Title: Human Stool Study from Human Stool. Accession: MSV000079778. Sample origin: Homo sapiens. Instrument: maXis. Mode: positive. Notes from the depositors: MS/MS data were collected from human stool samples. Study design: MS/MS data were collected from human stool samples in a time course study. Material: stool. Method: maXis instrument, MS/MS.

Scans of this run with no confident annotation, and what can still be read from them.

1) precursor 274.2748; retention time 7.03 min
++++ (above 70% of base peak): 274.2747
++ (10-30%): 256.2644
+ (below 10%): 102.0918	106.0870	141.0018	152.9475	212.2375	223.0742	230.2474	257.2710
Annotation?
Composition C16H36NO2+; not identified further. (p = 0.99).
Peak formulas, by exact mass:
- m/z 274.2747 C16H36NO2+ precursor
- m/z 256.2644 C16H34NO+ loss of H2O
- m/z 230.2474 C14H32NO+ loss of C2H4O
- m/z 212.2375 C14H30N+ loss of C2H6O2
- m/z 106.0870 C4H12NO2+
- m/z 102.0918 C5H12NO+
Ranked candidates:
- 0.30 Palmitic acid, CCCCCCCCCCCCCCCC(=O)O as [M+NH4]+
- 0.13 Lauryldiethanolamine, CCCCCCCCCCCCN(CCO)CCO as [M+H]+
- 0.05 Methyl pentadecanoate, CCCCCCCCCCCCCCC(=O)OC as [M+NH4]+
- 0.52 none of these

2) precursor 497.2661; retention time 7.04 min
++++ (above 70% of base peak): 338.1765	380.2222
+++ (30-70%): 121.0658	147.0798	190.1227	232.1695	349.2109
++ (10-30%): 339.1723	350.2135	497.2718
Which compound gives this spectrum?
Small ions: 121.0658 C8H9O+. No formula scored well. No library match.

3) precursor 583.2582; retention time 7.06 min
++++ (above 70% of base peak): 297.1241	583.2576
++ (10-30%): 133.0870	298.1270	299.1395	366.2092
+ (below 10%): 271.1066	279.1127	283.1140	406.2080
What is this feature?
C33H35N4O6+; most likely C33H34N4O6 as [M+H]+. No structure assigned. (p = 0.84).
Peak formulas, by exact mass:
- m/z 583.2576 C33H35N4O6+ precursor
- m/z 366.2092 C23H28NO3+
- m/z 299.1395 C17H19N2O3+
- m/z 297.1241 C17H17N2O3+
- m/z 283.1140 C21H15O+
- m/z 279.1127 C17H15N2O2+

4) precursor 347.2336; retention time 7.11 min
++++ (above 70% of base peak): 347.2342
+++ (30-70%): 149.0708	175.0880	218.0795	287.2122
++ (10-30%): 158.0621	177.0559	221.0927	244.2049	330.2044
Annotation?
Ion formula probably C20H31N2O3+. (p = 0.53).
Peak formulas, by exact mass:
- m/z 347.2342 C20H31N2O3+ precursor
- m/z 287.2122 C18H27N2O+ loss of C2H4O2
- m/z 221.0927 C11H13N2O3+
- m/z 177.0559 C10H9O3+
- m/z 175.0880 C10H11N2O+
- m/z 149.0708 C8H9N2O+

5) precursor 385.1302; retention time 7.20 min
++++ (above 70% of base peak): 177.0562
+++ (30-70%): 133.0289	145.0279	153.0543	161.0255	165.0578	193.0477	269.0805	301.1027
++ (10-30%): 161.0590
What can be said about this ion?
Ion formula probably C21H21O7+. This scan alone may not settle the call.

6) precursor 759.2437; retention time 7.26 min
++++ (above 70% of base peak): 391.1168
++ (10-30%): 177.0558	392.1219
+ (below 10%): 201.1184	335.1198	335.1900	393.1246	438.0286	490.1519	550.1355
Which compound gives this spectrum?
[2M+Na]+ of C21H20O6, probably curcumin, COc1cc(C=CC(=O)CC(=O)C=Cc2ccc(O)c(OC)c2)ccc1O. Another ion of the same compound would help confirm this. (p = 0.79).
Peak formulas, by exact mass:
- m/z 391.1168 C21H20NaO6+
- m/z 335.1198 C10H23O12+
- m/z 177.0558 C10H9O3+ feruloyl acylium

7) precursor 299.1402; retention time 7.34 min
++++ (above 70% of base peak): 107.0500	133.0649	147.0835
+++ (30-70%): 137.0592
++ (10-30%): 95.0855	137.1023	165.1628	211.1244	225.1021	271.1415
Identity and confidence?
C17H19N2O3+; most likely C17H18N2O3 as [M+H]+. No structure assigned.

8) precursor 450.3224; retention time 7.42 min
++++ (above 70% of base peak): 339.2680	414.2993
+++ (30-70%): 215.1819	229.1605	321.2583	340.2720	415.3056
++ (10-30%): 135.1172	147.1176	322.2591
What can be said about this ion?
Composition C26H44NO5+; not identified further. Likely class: Steroids and steroid derivatives. (p = 1.00).
Peak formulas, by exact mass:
- m/z 339.2680 C24H35O+
- m/z 321.2583 C24H33+
- m/z 229.1605 C16H21O+
- m/z 215.1819 C16H23+
- m/z 147.1176 C11H15+
- m/z 135.1172 C10H15+

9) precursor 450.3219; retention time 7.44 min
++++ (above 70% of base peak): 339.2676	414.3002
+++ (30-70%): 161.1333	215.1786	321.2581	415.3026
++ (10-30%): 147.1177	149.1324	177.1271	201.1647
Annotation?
Composition C26H44NO5+; not identified further. Likely class: Steroids and steroid derivatives. (p = 1.00).
Peak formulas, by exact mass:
- m/z 414.3002 C26H40NO3+ loss of 2 H2O
- m/z 321.2581 C24H33+
- m/z 201.1647 C15H21+
- m/z 177.1271 C12H17O+
- m/z 161.1333 C12H17+
- m/z 149.1324 C11H17+
- m/z 147.1177 C11H15+

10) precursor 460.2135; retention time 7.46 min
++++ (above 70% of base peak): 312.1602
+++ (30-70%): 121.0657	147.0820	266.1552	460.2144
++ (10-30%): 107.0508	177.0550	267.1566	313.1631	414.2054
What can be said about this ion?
Ion formula probably C28H30NO5+. (p = 0.70).
Peak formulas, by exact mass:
- m/z 460.2144 C28H30NO5+ precursor
- m/z 312.1602 C19H22NO3+
- m/z 266.1552 C18H20NO+
- m/z 177.0550 C10H9O3+
- m/z 147.0820 C10H11O+
- m/z 121.0657 C8H9O+
- m/z 107.0508 C7H7O+

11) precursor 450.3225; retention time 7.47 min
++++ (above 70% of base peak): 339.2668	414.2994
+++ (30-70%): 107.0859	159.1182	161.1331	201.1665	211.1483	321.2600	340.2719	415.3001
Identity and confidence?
Composition C26H44NO5+; not identified further.

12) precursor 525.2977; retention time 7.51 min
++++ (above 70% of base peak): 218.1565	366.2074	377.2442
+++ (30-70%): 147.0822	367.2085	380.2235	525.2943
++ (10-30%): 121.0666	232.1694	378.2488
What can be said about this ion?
C30H41N2O6+; most likely C30H40N2O6 as [M+H]+. No structure assigned. (p = 0.76).
Peak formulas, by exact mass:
- m/z 525.2943 C30H41N2O6+ precursor
- m/z 380.2235 C24H30NO3+
- m/z 377.2442 C21H33N2O4+
- m/z 366.2074 C23H28NO3+
- m/z 232.1694 C15H22NO+
- m/z 218.1565 C14H20NO+
- m/z 147.0822 C10H11O+

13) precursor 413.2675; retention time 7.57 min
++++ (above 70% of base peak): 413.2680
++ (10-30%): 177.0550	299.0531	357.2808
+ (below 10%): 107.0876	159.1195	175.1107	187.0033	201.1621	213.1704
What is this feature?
Ion formula probably C24H38NaO4+.

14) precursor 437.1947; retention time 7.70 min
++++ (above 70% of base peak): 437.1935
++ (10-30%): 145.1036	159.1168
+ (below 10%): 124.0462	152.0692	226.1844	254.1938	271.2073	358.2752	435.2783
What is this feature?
Ion formula probably C24H30NaO6+. This scan alone may not settle the call.

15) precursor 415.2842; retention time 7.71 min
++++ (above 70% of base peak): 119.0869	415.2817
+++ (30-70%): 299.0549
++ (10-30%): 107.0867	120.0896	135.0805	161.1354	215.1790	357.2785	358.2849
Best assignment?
Ion formula probably C24H40NaO4+. Likely class: Steroids and steroid derivatives. (p = 0.66).
Peak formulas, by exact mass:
- m/z 415.2817 C24H40NaO4+ precursor
- m/z 135.0805 C9H11O+
- m/z 119.0869 C9H11+
- m/z 107.0867 C8H11+

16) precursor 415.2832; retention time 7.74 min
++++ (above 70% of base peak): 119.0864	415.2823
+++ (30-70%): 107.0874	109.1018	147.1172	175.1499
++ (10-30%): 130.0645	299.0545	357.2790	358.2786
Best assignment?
[M+Na]+ of C24H40O4; a weak lead is ChenoDeoxyCholic acid, CC(CCC(=O)O)C1CCC2C3C(O)CC4CC(O)CCC4(C)C3CCC12C or something close to it. Likely class: Steroids and steroid derivatives. (p = 0.64).
Peak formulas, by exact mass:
- m/z 415.2823 C24H40NaO4+ precursor
- m/z 175.1499 C13H19+
- m/z 147.1172 C11H15+
- m/z 119.0864 C9H11+
- m/z 109.1018 C8H13+

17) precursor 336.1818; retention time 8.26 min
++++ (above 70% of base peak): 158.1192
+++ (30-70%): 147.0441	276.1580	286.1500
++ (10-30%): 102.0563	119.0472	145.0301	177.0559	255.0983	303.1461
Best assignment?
C18H26NO5+; most likely C18H25NO5 as [M+H]+. No structure assigned. (p = 0.82).
Peak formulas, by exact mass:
- m/z 303.1461 C17H21NO4+•
- m/z 177.0559 C10H9O3+
- m/z 158.1192 C8H16NO2+
- m/z 147.0441 C9H7O2+
- m/z 145.0301 C9H5O2+
- m/z 102.0563 C4H8NO2+

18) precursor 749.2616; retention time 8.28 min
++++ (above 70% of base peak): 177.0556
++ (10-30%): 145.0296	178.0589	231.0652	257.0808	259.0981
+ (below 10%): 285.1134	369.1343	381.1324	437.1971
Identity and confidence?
Ion formula probably C43H41O12+. (p = 0.53).
Peak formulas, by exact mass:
- m/z 437.1971 C26H29O6+
- m/z 369.1343 C21H21O6+
- m/z 285.1134 C17H17O4+
- m/z 259.0981 C15H15O4+
- m/z 257.0808 C15H13O4+
- m/z 231.0652 C13H11O4+
- m/z 177.0556 C10H9O3+
- m/z 145.0296 C9H5O2+

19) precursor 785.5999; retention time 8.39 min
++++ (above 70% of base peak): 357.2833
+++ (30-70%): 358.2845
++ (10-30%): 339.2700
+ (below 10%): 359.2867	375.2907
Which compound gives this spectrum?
Composition C48H81O8+; not identified further. Some main peaks are unassigned, so the spectrum may be mixed.

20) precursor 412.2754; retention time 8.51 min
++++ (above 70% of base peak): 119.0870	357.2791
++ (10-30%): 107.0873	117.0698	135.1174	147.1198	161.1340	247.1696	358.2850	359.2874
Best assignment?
Small ions: 161.1340 C12H17+, 135.1174 C10H15+, 119.0870 C9H11+, 117.0698 C9H9+. No formula scored well. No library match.

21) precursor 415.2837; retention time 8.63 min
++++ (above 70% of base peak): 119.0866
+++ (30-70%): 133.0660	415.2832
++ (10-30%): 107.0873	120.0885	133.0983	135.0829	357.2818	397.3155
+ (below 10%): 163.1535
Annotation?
Ion formula probably C24H40NaO4+. (p = 0.84).
Peak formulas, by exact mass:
- m/z 415.2832 C24H40NaO4+ precursor
- m/z 357.2818 C24H37O2+ loss of H3NaO2
- m/z 133.0660 C9H9O+
- m/z 119.0866 C9H11+
Ranked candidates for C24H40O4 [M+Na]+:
- 0.10 Deoxycholic acid, CC(CCC(=O)O)C1CCC2C3CCC4CC(O)CCC4(C)C3CC(O)C12C
- 0.04 ChenoDeoxyCholic acid, CC(CCC(=O)O)C1CCC2C3C(O)CC4CC(O)CCC4(C)C3CCC12C
- 0.86 none of these

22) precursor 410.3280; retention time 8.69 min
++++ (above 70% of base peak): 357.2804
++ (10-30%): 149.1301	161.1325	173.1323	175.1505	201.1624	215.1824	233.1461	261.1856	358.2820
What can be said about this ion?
C24H44NO4+; most likely C24H40O4 as [M+NH4]+. No structure assigned. Likely class: Steroids and steroid derivatives. (p = 0.86).
Peak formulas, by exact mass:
- m/z 357.2804 C24H37O2+ loss of 2 H2O + NH3
- m/z 173.1323 C13H17+
- m/z 161.1325 C12H17+
Ranked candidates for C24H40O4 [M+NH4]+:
- 0.10 Isodeoxycholic acid, CC(CCC(=O)O)C1CCC2C3C(O)CC4CCCCC4(C)C3CC(O)C12C
- 0.04 Hyodeoxycholic acid, CC(CCC(=O)O)C1CCC2C3CC(O)C4CC(O)CCC4(C)C3CCC12C
- 0.04 CC(CCC(=O)O)C1CCC2C1C(C)CC1C2C(O)CC2CC(O)CCC21C
- 0.04 Deoxycholic acid, CC(CCC(=O)O)C1CCC2C3CCC4CC(O)CCC4(C)C3CC(O)C12C
- 0.78 none of these

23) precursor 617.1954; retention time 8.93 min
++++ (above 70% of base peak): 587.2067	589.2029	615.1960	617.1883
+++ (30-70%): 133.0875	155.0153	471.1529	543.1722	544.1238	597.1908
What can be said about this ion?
Precursor loses HF to 597.1908, CO to 589.2029. Small ions: 133.0875 C6H13O3+. Often a marker: 133.0875 (polyethylene glycol unit); isomers are possible. No formula scored well. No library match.

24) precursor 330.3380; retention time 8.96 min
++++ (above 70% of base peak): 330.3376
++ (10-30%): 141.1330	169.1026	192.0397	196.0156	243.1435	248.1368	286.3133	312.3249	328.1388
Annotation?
Ion formula probably C20H44NO2+. Some main peaks are unassigned, so the spectrum may be mixed.

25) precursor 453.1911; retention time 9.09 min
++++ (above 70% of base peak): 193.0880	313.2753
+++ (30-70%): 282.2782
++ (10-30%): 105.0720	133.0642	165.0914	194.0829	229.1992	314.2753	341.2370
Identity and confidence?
Ion formula probably C24H30NaO7+. Some main peaks are unassigned, so the spectrum may be mixed.

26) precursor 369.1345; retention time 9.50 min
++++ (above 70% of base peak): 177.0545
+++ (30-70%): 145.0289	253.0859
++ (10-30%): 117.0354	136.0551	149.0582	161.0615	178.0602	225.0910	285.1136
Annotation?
[M+H]+ of C21H20O6, probably curcumin, COc1cc(C=CC(=O)CC(=O)C=Cc2ccc(O)c(OC)c2)ccc1O. (p = 0.82).
Peak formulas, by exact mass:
- m/z 285.1136 C17H17O4+ loss of C4H4O2
- m/z 253.0859 C16H13O3+
- m/z 225.0910 C15H13O2+
- m/z 177.0545 C10H9O3+ feruloyl acylium
- m/z 161.0615 C10H9O2+
- m/z 145.0289 C9H5O2+
Ranked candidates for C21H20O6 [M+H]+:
- 0.82 curcumin, COc1cc(C=CC(=O)CC(=O)C=Cc2ccc(O)c(OC)c2)ccc1O
- 0.18 none of these

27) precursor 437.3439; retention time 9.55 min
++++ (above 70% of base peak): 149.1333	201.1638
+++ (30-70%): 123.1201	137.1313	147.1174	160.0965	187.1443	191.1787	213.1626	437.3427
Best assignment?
Composition C30H45O2+; not identified further.

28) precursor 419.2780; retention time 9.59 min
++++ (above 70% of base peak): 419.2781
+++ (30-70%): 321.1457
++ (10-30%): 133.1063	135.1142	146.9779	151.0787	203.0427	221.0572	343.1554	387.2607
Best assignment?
Ion formula probably C25H39O5+. This scan alone may not settle the call. Some main peaks are unassigned, so the spectrum may be mixed.

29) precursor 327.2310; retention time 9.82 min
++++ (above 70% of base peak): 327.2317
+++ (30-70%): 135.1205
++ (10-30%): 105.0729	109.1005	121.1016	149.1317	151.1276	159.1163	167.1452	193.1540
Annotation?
Ion formula probably C22H31O2+. This scan alone may not settle the call. Some main peaks are unassigned, so the spectrum may be mixed.

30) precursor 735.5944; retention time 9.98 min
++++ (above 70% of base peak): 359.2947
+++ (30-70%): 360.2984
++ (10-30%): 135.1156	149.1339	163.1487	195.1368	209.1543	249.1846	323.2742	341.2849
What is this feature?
[M+H]+ of C48H78O5; a weak lead is CC(CCC(=O)OC1CCC2(C)C(CCC3C2CCC2(C)C(C(C)CCC(=O)O)CCC32)C1)C1CCC2C3CCC4CC(O)CCC4(C)C3CCC12C or something close to it. (p = 0.51).
Peak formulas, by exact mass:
- m/z 359.2947 C24H39O2+
- m/z 341.2849 C24H37O+
- m/z 323.2742 C24H35+
- m/z 249.1846 C16H25O2+
- m/z 209.1543 C13H21O2+
- m/z 163.1487 C12H19+
- m/z 149.1339 C11H17+
Ranked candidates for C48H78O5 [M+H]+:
- 0.25 CC(CCC(=O)OC1CCC2(C)C(CCC3C2CCC2(C)C(C(C)CCC(=O)O)CCC32)C1)C1CCC2C3CCC4CC(O)CCC4(C)C3CCC12C
- 0.04 CC(CCC(=O)OC(=O)CCC(C)C1CCC2C3CCC4CC(O)CCC4(C)C3CCC12C)C1CCC2C3CCC4CC(O)CCC4(C)C3CCC12C
- 0.71 none of these

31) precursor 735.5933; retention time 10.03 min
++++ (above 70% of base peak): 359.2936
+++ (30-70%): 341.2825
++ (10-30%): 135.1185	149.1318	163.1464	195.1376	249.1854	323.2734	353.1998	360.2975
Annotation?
Ion formula probably C48H79O5+. This scan alone may not settle the call.

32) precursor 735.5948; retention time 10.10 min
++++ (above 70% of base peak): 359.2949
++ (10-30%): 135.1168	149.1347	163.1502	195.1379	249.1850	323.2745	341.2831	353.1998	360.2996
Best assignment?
[M+H]+ of C48H78O5; a weak lead is CC(CCC(=O)OC1CCC2(C)C(CCC3C2CCC2(C)C(C(C)CCC(=O)O)CCC32)C1)C1CCC2C3CCC4CC(O)CCC4(C)C3CCC12C or something close to it. (p = 0.51).
Peak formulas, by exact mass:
- m/z 359.2949 C24H39O2+
- m/z 323.2745 C24H35+
- m/z 249.1850 C16H25O2+
- m/z 195.1379 C12H19O2+
- m/z 135.1168 C10H15+
Ranked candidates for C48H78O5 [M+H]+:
- 0.24 CC(CCC(=O)OC1CCC2(C)C(CCC3C2CCC2(C)C(C(C)CCC(=O)O)CCC32)C1)C1CCC2C3CCC4CC(O)CCC4(C)C3CCC12C
- 0.04 CC(CCC(=O)OC(=O)CCC(C)C1CCC2C3CCC4CC(O)CCC4(C)C3CCC12C)C1CCC2C3CCC4CC(O)CCC4(C)C3CCC12C
- 0.72 none of these

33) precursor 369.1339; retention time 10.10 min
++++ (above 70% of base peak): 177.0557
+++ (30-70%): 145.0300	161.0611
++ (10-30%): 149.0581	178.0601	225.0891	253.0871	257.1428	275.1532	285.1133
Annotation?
C21H21O6+; most likely C21H20O6 as [M+H]+. No structure assigned. This scan alone may not settle the call. (p = 0.74).
Peak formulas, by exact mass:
- m/z 285.1133 C17H17O4+ loss of C4H4O2
- m/z 253.0871 C16H13O3+
- m/z 177.0557 C10H9O3+
- m/z 161.0611 C10H9O2+
- m/z 145.0300 C9H5O2+

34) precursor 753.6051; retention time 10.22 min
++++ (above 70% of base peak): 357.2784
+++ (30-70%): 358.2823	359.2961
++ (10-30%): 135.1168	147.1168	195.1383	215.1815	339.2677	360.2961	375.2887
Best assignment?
Ion formula probably C48H81O6+. (p = 0.69).
Peak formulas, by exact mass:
- m/z 375.2887 C24H39O3+
- m/z 359.2961 C24H39O2+
- m/z 357.2784 C24H37O2+
- m/z 339.2677 C24H35O+
- m/z 215.1815 C16H23+
- m/z 195.1383 C12H19O2+
- m/z 147.1168 C11H15+
- m/z 135.1168 C10H15+
